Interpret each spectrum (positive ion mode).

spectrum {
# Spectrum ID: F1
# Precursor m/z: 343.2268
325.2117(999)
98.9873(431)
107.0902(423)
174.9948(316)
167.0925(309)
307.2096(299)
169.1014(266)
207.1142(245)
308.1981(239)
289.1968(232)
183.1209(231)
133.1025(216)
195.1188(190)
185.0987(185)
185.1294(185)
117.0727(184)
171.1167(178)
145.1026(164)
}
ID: Ion formula probably C22H31O3+. Some main peaks are unassigned, so the spectrum may be mixed. Elutes at 5.5 min.

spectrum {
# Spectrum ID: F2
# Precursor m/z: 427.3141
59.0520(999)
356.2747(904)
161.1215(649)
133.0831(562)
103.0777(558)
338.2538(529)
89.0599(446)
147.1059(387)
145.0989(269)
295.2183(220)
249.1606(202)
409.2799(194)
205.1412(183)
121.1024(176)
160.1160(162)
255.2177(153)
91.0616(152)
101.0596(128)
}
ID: By mass alone: 121.1024 C9H13+, 89.0599 C4H9O2+. Possible markers: 89.0599 (polyethylene glycol unit). Elutes at 5.5 min.

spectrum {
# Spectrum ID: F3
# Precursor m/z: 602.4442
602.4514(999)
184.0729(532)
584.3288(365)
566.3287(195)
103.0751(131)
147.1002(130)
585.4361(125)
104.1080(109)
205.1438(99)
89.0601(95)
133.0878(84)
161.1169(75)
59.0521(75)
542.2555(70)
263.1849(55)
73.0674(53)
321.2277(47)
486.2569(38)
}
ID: By mass alone: 104.1080 C5H14NO+, 89.0601 C4H9O2+. Possible markers: 104.1080 (choline), 89.0601 (polyethylene glycol unit). Elutes at 5.5 min.

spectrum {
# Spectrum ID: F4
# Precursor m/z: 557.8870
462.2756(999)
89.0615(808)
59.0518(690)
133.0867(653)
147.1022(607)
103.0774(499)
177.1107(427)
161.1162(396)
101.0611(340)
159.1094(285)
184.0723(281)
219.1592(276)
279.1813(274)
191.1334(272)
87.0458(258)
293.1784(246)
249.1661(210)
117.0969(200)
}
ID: By mass alone: 101.0611 C5H9O2+, 89.0615 C4H9O2+, 87.0458 C4H7O2+. Possible markers: 89.0615 (polyethylene glycol unit). Elutes at 5.5 min.

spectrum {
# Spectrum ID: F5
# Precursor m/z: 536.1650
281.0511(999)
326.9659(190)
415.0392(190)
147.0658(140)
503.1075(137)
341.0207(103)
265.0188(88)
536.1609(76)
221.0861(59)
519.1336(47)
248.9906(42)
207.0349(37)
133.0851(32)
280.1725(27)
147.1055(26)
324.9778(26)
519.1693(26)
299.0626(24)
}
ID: Likely siloxane background ion. (p = 0.95). Elutes at 5.6 min.

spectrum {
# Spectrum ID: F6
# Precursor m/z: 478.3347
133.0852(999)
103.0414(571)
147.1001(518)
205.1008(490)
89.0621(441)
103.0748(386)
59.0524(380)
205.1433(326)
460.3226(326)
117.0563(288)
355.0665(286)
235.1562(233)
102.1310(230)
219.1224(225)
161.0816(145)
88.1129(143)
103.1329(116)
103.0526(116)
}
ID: Ion formula probably C24H48NO8+. (p = 0.66). Elutes at 5.5 min.
Peaks: m/z 88.1129 C5H14N+; m/z 103.0748 C5H11O2+; m/z 117.0563 C5H9O3+; m/z 133.0852 C6H13O3+; m/z 161.0816 C7H13O4+; m/z 205.1008 C16H13+; m/z 205.1433 C10H21O4+; m/z 219.1224 C10H19O5+; m/z 235.1562 C11H23O5+

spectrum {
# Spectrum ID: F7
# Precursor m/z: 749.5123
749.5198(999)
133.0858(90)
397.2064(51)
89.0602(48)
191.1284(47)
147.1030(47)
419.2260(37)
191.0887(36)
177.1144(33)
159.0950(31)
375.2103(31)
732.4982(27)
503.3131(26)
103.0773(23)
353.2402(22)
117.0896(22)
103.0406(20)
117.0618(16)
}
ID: By mass alone: 89.0602 C4H9O2+. Possible markers: 89.0602 (polyethylene glycol unit). Elutes at 5.5 min.

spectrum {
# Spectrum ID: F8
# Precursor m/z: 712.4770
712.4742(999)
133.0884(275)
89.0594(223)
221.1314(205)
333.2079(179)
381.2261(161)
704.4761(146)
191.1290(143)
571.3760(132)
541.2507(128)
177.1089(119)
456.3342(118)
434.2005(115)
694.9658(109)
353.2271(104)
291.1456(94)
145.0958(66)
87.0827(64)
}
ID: By mass alone: 89.0594 C4H9O2+. Possible markers: 89.0594 (polyethylene glycol unit). Elutes at 5.5 min.

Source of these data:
Species: Homo sapiens
MS platform: Q-Tof Premier
Study design: Serum metabolomics of human samples analysed by LC-MS on a Q-Tof Premier.
Sample metadata: method: Q-Tof Premier; material: serum
Project: serum metabolomics
